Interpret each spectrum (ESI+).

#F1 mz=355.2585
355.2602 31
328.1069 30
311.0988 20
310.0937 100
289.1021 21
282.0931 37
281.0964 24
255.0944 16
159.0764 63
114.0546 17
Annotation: Tentative composition C19H35N2O4+. Another ion of the same compound would help confirm this. Much of the strong signal is not assigned to this ion. Elutes at 5.2 min.

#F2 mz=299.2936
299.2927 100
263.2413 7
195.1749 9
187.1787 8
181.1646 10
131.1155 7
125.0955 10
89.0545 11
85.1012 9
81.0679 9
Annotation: Tentative composition C19H39O2+. Elutes at 8.4 min.

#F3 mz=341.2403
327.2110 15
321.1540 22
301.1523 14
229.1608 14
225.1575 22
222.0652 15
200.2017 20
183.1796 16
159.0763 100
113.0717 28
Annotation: Tentative composition C18H33N2O4+. Another ion of the same compound would help confirm this. Elutes at 4.9 min.
Annotated peaks: 113.0717 C5H9N2O+; 159.0763 C6H11N2O3+; 200.2017 C12H26NO+; 225.1575 C12H21N2O2+; 229.1608 C16H21O+

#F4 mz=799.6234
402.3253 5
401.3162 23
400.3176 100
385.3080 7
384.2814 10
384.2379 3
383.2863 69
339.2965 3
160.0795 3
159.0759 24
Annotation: C42H83N6O8+; most likely C21H41N3O4 as [2M+H]+. No structure assigned. Another ion of the same compound would help confirm this. Elutes at 5.8 min.
Annotated peaks: 159.0759 C6H11N2O3+

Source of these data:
Species: Staphylococcus epidermidis
Mass spectrometer: maXis
Preparation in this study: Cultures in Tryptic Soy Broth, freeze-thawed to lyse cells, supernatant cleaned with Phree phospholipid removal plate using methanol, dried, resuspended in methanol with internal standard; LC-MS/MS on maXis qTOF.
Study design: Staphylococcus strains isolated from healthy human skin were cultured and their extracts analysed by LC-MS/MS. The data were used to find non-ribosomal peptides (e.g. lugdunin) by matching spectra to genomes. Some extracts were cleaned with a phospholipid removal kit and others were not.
Extract: methanol
Setting: healthy human skin isolate
Material: bacterial culture supernatant extract
Medium: Tryptic Soy Broth
Data set: Staphylococcus healthy skin isolates
